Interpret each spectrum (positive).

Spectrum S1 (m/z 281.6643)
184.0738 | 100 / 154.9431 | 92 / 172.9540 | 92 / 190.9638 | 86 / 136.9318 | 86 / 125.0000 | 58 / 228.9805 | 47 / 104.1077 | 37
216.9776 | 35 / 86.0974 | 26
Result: Likely inorganic or metal-containing ion. A better scan would help confirm this. It comes off at 419 s.

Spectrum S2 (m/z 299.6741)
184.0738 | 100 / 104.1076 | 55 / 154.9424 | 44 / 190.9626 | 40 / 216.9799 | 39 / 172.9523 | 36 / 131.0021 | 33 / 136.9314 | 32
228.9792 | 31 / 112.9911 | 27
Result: No confident match or formula. It comes off at 425 s.

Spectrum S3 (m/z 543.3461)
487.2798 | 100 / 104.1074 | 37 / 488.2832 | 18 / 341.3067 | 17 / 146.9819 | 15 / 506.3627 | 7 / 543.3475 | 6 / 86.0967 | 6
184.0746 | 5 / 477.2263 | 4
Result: Not annotated. It comes off at 425 s.

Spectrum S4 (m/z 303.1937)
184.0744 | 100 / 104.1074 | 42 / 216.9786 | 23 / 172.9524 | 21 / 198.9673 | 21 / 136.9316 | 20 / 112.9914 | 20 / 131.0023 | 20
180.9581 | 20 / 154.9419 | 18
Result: Not annotated. It comes off at 428 s.

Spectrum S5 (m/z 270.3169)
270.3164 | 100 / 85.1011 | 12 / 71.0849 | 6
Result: Best ion formula, uncertain: C18H40N+. Likely class: Organonitrogen compounds. A better scan would help confirm this. It comes off at 444 s.
Assigned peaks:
- 71.0849: C5H11+
- 85.1011: C6H13+
- 270.3164: C18H40N+ (precursor)

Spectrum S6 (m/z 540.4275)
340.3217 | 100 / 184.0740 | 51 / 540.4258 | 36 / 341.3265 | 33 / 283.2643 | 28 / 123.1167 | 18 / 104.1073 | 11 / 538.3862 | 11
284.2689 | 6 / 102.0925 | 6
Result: Unknown. It comes off at 444 s.

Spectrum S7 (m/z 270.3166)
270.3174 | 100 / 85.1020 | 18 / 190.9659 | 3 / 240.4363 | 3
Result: The ion is C18H40N+. Likely class: Organonitrogen compounds. A better scan would help confirm this. It comes off at 445 s.
Assigned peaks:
- 85.1020: C6H13+
- 270.3174: C18H40N+ (precursor)

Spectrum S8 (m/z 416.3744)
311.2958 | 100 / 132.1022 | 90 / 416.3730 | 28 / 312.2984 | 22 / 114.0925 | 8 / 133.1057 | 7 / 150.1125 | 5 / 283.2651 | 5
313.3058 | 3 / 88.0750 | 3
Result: Tentatively CCCCCCCCCCCCCCCCCC(=O)OCCN(CCO)CCO or a related isomer (C24H49NO4, [M+H]+). It comes off at 446 s.
Assigned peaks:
- 114.0925: C6H12NO+
- 132.1022: C6H14NO2+
- 150.1125: C6H16NO3+
- 283.2651: C18H35O2+
- 311.2958: C20H39O2+
- 416.3730: C24H50NO4+ (precursor)
Ranked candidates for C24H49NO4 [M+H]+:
- CCCCCCCCCCCCCCCCCC(=O)OCCN(CCO)CCO, p=0.62
- other, p=0.38

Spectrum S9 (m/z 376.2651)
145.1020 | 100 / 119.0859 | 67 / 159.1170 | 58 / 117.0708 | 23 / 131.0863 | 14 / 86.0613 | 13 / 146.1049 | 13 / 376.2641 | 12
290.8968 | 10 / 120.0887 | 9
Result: Ion C26H34NO+, likely [M+H]+ of C26H33NO; structure open. It comes off at 451 s.
Assigned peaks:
- 86.0613: C4H8NO+
- 117.0708: C9H9+
- 119.0859: C9H11+
- 131.0863: C10H11+
- 145.1020: C11H13+
- 159.1170: C12H15+
- 376.2641: C26H34NO+ (precursor)

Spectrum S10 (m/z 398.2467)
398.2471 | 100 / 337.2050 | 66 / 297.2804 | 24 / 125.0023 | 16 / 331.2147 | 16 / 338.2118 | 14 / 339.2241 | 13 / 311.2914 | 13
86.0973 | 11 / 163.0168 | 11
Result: The ion is C26H33NNaO+. Another ion of the same compound would help confirm this. Some main peaks are unassigned, so the spectrum may be mixed. It comes off at 451 s.

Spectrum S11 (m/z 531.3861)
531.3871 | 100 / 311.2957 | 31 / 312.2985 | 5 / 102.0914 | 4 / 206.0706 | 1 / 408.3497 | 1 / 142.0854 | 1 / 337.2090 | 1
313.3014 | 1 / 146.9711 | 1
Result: Best ion formula, uncertain: C27H56NaO8+. Another ion of the same compound would help confirm this. It comes off at 457 s.
Assigned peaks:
- 311.2957: C20H39O2+
- 531.3871: C27H56NaO8+ (precursor)

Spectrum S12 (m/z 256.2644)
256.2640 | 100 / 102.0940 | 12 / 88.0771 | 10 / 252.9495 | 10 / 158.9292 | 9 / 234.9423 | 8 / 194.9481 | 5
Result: The ion is C16H34NO+. A better scan would help confirm this. It comes off at 463 s.

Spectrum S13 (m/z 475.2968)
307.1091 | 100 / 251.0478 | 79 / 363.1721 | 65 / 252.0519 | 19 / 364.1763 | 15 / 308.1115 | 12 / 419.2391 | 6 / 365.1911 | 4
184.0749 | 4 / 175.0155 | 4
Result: Best ion formula, uncertain: C28H44O4P+. A better scan would help confirm this. It comes off at 467 s.

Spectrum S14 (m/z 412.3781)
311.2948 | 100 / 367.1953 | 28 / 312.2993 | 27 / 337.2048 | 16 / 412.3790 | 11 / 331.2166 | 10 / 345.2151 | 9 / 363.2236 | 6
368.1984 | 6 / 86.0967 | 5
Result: Tentative formulas, best first: C25H50NO3+, score 0.10. It comes off at 476 s.

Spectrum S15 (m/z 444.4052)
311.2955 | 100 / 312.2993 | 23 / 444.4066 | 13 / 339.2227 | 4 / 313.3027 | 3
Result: Best ion formula, uncertain: C26H54NO4+. A better scan would help confirm this. It comes off at 482 s.
Assigned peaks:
- 311.2955: C20H39O2+
- 444.4066: C26H54NO4+ (precursor)

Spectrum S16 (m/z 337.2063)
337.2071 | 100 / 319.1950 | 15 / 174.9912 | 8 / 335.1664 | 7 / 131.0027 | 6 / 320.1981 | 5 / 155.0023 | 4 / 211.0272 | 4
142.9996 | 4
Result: Best ion formula, uncertain: C19H30ClN2O+. A better scan would help confirm this. It comes off at 484 s.

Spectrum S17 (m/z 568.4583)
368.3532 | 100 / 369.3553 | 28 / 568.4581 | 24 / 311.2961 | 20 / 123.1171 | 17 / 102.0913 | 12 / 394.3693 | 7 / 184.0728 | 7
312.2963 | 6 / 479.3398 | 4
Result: Ion C33H62NO6+, likely [M+H]+ of C33H61NO6; structure open. A better scan would help confirm this. It comes off at 487 s.
Assigned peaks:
- 102.0913: C5H12NO+
- 123.1171: C9H15+
- 311.2961: C20H39O2+
- 368.3532: C23H46NO2+
- 394.3693: C25H48NO2+
- 568.4581: C33H62NO6+ (precursor)
Ranked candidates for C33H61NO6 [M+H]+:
- CCCCCCCCCCCCCCCCCC(=O)OCCN1C(C)(C)CC(OC(=O)CCC(=O)O)CC1(C)C (in silico), p=0.15
- other, p=0.85

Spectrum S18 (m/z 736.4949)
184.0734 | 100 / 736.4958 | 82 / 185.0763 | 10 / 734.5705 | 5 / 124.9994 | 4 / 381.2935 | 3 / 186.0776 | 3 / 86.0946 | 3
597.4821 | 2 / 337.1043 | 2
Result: Best ion formula, uncertain: C41H71NO8P+. A better scan would help confirm this. It comes off at 517 s.
Assigned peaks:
- 184.0734: C5H15NO4P+
- 736.4958: C41H71NO8P+ (precursor)

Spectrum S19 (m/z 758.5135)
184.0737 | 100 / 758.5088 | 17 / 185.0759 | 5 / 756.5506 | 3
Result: Likely the lipid PC 36:7 (C44H74NO8P, [M+H-H2O]+). A better scan would help confirm this. It comes off at 517 s.
Assigned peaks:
- 184.0737: C5H15NO4P+
- 758.5088: C44H73NO7P+ (precursor)

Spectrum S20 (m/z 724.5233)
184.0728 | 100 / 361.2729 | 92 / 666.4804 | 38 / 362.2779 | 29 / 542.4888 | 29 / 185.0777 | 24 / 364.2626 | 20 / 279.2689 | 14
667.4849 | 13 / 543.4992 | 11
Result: Best ion formula, uncertain: C39H76NNaO7P+. Another ion of the same compound would help confirm this. It comes off at 520 s.
Assigned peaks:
- 184.0728: C9H12O4+•
- 279.2689: C19H35O+
- 361.2729: C21H38NaO3+

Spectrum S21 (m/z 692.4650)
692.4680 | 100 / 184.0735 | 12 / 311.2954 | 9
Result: Best ion formula, uncertain: C39H67NO7P+. Likely class: Glycerophospholipids. A better scan would help confirm this. It comes off at 524 s.
Assigned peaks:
- 184.0735: C5H15NO4P+
- 311.2954: C20H39O2+
- 692.4680: C39H67NO7P+ (precursor)

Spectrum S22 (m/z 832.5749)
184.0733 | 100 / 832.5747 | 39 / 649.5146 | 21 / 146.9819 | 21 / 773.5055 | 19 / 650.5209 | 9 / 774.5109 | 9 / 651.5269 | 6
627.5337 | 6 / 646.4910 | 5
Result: Best ion formula, uncertain: C46H82NNaO8P+. Likely class: Glycerophospholipids. The selected precursor is its M+2 isotope peak. It comes off at 525 s.

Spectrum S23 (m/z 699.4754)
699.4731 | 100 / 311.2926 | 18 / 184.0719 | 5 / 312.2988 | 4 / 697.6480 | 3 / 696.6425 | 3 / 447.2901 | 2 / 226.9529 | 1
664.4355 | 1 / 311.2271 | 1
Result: Best ion formula, uncertain: C37H68N2O8P+. A better scan would help confirm this. It comes off at 538 s.

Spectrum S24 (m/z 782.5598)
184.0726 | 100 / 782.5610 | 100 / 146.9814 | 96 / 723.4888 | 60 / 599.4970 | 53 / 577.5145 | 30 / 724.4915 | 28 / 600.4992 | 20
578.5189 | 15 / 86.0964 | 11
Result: Precursor loses C3H9N to 723.4888. It comes off at 541 s.

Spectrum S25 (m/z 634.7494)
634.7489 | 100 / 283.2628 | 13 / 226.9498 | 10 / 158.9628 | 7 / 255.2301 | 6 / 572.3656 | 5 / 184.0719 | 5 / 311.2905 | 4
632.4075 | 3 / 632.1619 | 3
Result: Likely inorganic or metal-containing ion. A better scan would help confirm this. It comes off at 556 s.

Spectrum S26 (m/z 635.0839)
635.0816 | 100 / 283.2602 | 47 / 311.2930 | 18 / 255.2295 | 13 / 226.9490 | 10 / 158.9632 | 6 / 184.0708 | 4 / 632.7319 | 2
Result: Likely inorganic or metal-containing ion. A better scan would help confirm this. It comes off at 557 s.

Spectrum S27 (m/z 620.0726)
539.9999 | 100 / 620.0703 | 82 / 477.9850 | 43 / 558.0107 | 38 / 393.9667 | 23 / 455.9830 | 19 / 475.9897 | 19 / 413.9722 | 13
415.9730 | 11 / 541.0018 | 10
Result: Likely inorganic or metal-containing ion. It comes off at 558 s.

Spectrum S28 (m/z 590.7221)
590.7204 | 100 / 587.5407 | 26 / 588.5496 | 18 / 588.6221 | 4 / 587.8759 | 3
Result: Likely inorganic or metal-containing ion. A better scan would help confirm this. It comes off at 564 s.

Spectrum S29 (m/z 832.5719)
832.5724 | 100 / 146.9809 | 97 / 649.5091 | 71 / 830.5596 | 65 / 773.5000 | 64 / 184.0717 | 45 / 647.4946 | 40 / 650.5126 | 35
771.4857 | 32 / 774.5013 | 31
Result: Precursor loses C3H9N to 773.5000. It comes off at 565 s.

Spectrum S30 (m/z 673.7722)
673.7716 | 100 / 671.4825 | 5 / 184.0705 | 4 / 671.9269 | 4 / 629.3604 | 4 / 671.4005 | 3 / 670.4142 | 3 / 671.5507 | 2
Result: Likely inorganic or metal-containing ion. A better scan would help confirm this. It comes off at 578 s.

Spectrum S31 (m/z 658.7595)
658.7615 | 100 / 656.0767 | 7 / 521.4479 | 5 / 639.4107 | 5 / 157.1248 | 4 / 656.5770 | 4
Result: Likely inorganic or metal-containing ion. A better scan would help confirm this. It comes off at 579 s.

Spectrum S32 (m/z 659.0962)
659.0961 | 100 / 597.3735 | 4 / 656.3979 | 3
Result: Likely inorganic or metal-containing ion. A better scan would help confirm this. It comes off at 580 s.

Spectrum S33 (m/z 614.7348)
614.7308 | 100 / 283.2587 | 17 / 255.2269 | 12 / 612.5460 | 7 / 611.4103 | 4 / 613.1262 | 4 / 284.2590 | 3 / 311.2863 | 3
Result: Likely inorganic or metal-containing ion. A better scan would help confirm this. It comes off at 590 s.

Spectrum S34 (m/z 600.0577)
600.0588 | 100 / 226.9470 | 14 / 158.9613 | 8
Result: Likely inorganic or metal-containing ion. A better scan would help confirm this. It comes off at 593 s.

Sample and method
Organism or sample type: Mus musculus
Instrument: impact
Preparation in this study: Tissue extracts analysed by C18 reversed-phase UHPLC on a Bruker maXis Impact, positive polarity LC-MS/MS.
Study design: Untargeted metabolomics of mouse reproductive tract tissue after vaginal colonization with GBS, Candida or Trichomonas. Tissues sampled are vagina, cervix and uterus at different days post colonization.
Treatment: GBS colonization
Method: C18 RP-UHPLC positive maXis Impact
Material: uterus
